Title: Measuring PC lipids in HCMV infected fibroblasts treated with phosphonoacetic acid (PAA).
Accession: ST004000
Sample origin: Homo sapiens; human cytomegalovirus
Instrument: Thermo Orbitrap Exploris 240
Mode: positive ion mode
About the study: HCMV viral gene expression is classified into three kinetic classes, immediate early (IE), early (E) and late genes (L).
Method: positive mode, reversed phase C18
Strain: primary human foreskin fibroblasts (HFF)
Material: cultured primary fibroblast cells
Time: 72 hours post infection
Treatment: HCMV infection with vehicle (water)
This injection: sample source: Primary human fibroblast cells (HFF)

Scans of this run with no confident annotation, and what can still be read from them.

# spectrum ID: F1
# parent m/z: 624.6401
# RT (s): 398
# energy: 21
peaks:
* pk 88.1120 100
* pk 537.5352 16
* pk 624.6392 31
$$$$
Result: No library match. Formula candidates: C39H82N3O2+ 0.58. If C39H82N3O2+: peaks explained: 537.5352 C34H69N2O2+, 88.1120 C5H14N+.

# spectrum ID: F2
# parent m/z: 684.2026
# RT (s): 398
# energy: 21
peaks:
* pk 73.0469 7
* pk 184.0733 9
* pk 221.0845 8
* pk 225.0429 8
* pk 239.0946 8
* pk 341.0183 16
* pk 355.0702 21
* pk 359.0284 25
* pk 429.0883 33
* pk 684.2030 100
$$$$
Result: Reads as siloxane background ion. Estimated probability 0.95.

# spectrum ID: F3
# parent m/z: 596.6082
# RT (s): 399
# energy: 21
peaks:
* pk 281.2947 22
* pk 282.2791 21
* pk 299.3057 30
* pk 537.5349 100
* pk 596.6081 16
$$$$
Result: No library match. Formula candidates: C37H78N3O2+ 0.30. Neutral losses: C3H9N to 537.5349.

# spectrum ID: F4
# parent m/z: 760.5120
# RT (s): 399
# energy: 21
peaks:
* pk 184.0732 65 [C5H15NO4P+]
* pk 281.0515 5
* pk 299.0619 10
* pk 300.0623 7 [C12H15NO6P+]
* pk 355.0703 4
* pk 359.0284 6
* pk 431.0876 6
* pk 505.1059 5
* pk 575.5031 100 [C37H67O4+]
* pk 760.5100 29 [C40H75NO10P+ (precursor)]
$$$$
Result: Ion C40H75NO10P+, likely [M+H]+ of C40H74NO10P; structure open. Likely class: Glycerophospholipids. Estimated probability 0.78. The spectrum may be mixed.

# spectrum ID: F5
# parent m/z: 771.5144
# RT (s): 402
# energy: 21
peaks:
* pk 195.0030 67 [C3H9NaO6P+]
* pk 577.5190 16 [C37H69O4+]
* pk 599.5009 5 [C37H68NaO4+]
* pk 771.5143 100 [C40H77NaO10P+ (precursor)]
$$$$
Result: Ion C40H77NaO10P+, likely [M+Na]+ of C40H77O10P; structure open. Likely class: Glycerophospholipids. Estimated probability 0.89.

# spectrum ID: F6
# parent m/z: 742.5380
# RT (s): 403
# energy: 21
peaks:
* pk 86.0965 7 [C5H12N+]
* pk 162.9556 7
* pk 184.0733 100 [C5H15NO4P+]
* pk 601.5181 8 [C39H69O4+]
* pk 683.4044 13
* pk 742.5392 91 [C41H77NO8P+ (precursor)]
$$$$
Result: Ion formula probably C41H77NO8P+. Likely class: Glycerophospholipids. Estimated probability 0.88.

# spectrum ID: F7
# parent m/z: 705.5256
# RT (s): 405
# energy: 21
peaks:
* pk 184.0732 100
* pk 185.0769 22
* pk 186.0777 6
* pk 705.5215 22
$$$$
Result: [M+H]+ of PC 30:1, C38H74NO8P. What was isolated is the M+1 isotope of that ion. Estimated probability 0.91. The spectrum may be mixed.

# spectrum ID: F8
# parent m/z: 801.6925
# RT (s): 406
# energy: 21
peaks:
* pk 102.1277 40 [C6H16N+]
* pk 184.0731 20 [C9H12O4+•]
* pk 264.2684 93 [C18H34N+]
* pk 282.2793 9 [C18H36NO+]
* pk 502.4977 23
* pk 520.5085 64 [C34H66NO2+]
* pk 538.5184 9 [C34H68NO3+]
* pk 682.5611 100
* pk 700.5714 90 [C40H78NO8+]
* pk 801.6921 8 [C46H93N2O8+ (precursor)]
$$$$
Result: Ion formula probably C46H93N2O8+. Estimated probability 0.83.

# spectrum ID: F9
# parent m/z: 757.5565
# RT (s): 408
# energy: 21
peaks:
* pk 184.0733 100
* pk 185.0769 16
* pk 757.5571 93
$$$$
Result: Likely the lipid PC 34:3 (C42H78NO8P, [M+H]+). What was isolated is the M+1 isotope of that ion. Estimated probability 0.79.

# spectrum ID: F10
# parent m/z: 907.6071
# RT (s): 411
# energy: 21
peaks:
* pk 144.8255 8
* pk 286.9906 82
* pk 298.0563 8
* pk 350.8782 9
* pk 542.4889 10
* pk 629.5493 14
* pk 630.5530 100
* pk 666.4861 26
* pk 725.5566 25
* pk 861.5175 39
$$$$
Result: Ion formula probably C47H89NO13P+. Likely class: Glycerophospholipids. What was isolated is the M+1 isotope of that ion. Estimated probability 0.88.

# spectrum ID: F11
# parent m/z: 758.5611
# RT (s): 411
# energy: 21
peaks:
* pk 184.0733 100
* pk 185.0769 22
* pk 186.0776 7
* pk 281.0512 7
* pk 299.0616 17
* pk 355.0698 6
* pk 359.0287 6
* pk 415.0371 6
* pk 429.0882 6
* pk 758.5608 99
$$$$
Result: Likely the lipid PC 34:3 (C42H78NO8P, [M+H]+). What was isolated is the M+2 isotope of that ion. Estimated probability 0.74. The spectrum may be mixed.

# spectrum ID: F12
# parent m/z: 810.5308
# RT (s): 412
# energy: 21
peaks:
* pk 86.0965 5 [C5H12N+]
* pk 184.0732 51 [C5H15NO4P+]
* pk 207.9980 40
* pk 542.4907 21
* pk 603.5358 9 [C39H71O4+]
* pk 625.5167 22
* pk 666.4820 39
* pk 725.5560 50
* pk 752.5205 5 [C42H75NO8P+ (loss of C2H2O2)]
* pk 810.5267 100 [C44H77NO10P+ (precursor)]
$$$$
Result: Ion C44H77NO10P+, likely [M+H]+ of C44H76NO10P; structure open. A better scan would help confirm this. Estimated probability 0.71.

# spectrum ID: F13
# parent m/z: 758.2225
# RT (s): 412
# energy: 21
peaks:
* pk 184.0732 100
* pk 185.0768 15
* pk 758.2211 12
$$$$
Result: Reads as siloxane background ion. A better scan would help confirm this. Estimated probability 0.93. The spectrum may be mixed.

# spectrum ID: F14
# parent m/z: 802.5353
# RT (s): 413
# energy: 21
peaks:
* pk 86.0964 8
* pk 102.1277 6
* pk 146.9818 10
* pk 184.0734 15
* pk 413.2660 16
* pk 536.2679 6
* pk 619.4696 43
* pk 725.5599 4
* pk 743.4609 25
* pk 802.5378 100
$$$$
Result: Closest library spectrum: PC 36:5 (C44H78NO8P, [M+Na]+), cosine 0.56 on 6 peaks; too weak to name it. Formula: undetermined. Neutral losses: C3H9N to 743.4609.

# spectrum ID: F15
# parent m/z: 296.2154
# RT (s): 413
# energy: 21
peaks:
* pk 125.1073 22 [C7H13N2+]
* pk 207.1855 44 [C13H23N2+ (loss of C3H7NS)]
* pk 296.2155 100 [C16H30N3S+ (precursor)]
$$$$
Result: Ion formula probably C16H30N3S+. Estimated probability 0.56.

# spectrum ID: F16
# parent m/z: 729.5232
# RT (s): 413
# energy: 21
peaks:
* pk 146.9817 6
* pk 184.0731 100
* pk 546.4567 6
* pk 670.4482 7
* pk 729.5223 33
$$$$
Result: A weak lead: PC 32:3, C40H74NO8P, [M+H]+. What was isolated is the M+1 isotope of that ion. Estimated probability 0.54.

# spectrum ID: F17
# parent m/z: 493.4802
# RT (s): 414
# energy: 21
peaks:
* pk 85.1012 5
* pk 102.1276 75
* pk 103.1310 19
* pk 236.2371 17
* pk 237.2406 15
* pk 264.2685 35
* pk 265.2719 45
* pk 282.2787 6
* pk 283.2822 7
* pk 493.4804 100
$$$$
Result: Likely the lipid Cer 32:1;O2 (C32H63NO3, [M+H-H2O]+). What was isolated is the M+1 isotope of that ion. Estimated probability 0.89. The spectrum may be mixed.

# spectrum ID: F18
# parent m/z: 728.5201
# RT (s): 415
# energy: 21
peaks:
* pk 86.0964 7 [C5H12N+]
* pk 146.9817 22 [C2H5NaO4P+]
* pk 184.0733 10
* pk 523.4717 11 [C33H63O4+]
* pk 545.4537 21 [C33H62NaO4+]
* pk 545.5013 1
* pk 669.4446 23 [C35H67NaO8P+ (loss of C3H9N)]
* pk 670.4495 2
* pk 728.5183 100 [C38H76NNaO8P+ (precursor)]
$$$$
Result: Ion formula probably C38H76NNaO8P+. Likely class: Glycerophospholipids. Estimated probability 0.86.

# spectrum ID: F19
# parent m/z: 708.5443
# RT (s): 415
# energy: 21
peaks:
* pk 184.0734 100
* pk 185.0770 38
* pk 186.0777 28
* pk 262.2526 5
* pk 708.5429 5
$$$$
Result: Ion formula probably C38H77NO8P+. What was isolated is the M+2 isotope of that ion. Estimated probability 0.50.

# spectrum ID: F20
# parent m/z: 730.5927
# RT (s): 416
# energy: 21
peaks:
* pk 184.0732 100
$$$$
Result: Likely the lipid SM 36:2;O2 (C41H81N2O6P, [M+H]+). What was isolated is the M+1 isotope of that ion. Estimated probability 0.90. The spectrum may be mixed.

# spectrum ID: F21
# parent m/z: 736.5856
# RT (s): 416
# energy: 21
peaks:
* pk 184.0733 100 [C5H15NO4P+]
* pk 551.5015 5
* pk 595.4692 6 [C32H68O7P+]
* pk 736.5849 88 [C40H83NO8P+ (precursor)]
$$$$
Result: A weak lead: PC O-32:0;O, C40H82NO8P, [M+H]+. Estimated probability 0.80.

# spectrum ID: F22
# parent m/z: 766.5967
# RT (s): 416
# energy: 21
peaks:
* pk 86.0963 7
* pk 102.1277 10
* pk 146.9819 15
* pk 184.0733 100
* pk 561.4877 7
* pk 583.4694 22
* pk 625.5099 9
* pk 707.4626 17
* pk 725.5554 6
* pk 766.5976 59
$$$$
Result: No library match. Formula: undetermined.

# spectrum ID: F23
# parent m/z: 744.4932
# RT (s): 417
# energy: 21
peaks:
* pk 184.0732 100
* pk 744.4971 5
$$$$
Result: Ion formula probably C41H72NNaO7P+. This ion alone may not settle the call. Estimated probability 0.65. The spectrum may be mixed.

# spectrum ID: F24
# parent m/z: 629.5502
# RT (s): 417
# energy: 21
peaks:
* pk 67.0542 2 [C5H7+]
* pk 71.0856 2 [C5H11+]
* pk 81.0700 4 [C6H9+]
* pk 83.0855 2 [C6H11+]
* pk 93.0699 2 [C7H9+]
* pk 95.0856 4 [C7H11+]
* pk 97.1011 3 [C7H13+]
* pk 109.1012 3 [C8H13+]
* pk 203.0850 4
* pk 629.5497 100 [C41H73O4+ (precursor)]
$$$$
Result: Ion formula probably C41H73O4+. Estimated probability 0.74.

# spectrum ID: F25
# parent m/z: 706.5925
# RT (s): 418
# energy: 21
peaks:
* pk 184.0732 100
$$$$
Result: Ion formula probably C39H82N2O6P+. What was isolated is the M+1 isotope of that ion. Estimated probability 0.66. The spectrum may be mixed.

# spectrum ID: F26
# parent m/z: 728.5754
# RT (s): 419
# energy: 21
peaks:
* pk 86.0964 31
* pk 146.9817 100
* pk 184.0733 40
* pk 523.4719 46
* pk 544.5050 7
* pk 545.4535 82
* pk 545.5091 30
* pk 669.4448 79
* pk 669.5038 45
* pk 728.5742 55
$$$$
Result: Ion formula probably C39H81N2NaO6P+. What was isolated is the M+1 isotope of that ion. The spectrum may be mixed.

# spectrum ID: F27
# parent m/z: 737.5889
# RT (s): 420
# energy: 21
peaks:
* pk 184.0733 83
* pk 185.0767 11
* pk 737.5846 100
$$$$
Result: A weak lead: PC O-32:0;O, C40H82NO8P, [M+H]+. What was isolated is the M+1 isotope of that ion. Estimated probability 0.77.

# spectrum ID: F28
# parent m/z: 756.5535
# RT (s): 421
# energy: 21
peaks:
* pk 184.0733 100 [C5H15NO4P+]
* pk 756.5532 90 [C42H79NO8P+ (precursor)]
$$$$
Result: Ion C42H79NO8P+, likely [M+H]+ of C42H78NO8P; structure open. Likely class: Glycerophospholipids. Estimated probability 0.88.

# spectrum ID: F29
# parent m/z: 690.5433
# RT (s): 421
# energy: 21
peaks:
* pk 184.0733 25 [C5H15NO4P+]
* pk 549.4871 100 [C35H65O4+]
* pk 550.4908 6
$$$$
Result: Likely the lipid PC O-30:1 (C38H76NO7P, [M+H]+). A better scan would help confirm this. Estimated probability 0.88. The spectrum may be mixed.

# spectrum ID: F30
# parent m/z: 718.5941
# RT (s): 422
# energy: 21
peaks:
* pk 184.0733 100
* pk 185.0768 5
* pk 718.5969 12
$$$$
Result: [M+H]+ of SM 35:1;O2, C40H81N2O6P. What was isolated is the M+1 isotope of that ion. Estimated probability 0.92. The spectrum may be mixed.

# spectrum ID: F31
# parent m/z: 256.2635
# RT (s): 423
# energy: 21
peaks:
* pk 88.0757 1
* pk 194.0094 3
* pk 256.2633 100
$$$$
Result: Ion formula C16H34NO+; adduct and structure open. Possibly formed in the source.

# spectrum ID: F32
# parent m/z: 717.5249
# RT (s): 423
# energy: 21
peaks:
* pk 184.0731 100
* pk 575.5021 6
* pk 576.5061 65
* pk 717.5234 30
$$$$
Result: Ion formula C39H75NO8P+; adduct and structure open. Likely class: Glycerophospholipids. What was isolated is the M+1 isotope of that ion. Estimated probability 0.97. The spectrum may be mixed.

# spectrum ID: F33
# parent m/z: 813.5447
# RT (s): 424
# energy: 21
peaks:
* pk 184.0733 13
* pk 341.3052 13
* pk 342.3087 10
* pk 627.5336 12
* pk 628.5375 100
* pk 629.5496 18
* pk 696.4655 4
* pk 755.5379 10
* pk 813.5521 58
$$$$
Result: Ion formula probably C44H79NO10P+. What was isolated is the M+1 isotope of that ion.

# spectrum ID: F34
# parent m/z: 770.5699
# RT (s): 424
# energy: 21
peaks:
* pk 86.0965 11 [C5H12N+]
* pk 162.9557 30
* pk 184.0734 100 [C5H15NO4P+]
* pk 549.4877 4 [C35H65O4+]
* pk 711.4361 54
* pk 712.4396 4
* pk 770.5723 47 [C43H81NO8P+ (precursor)]
$$$$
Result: Ion formula probably C43H81NO8P+. The spectrum may be mixed.
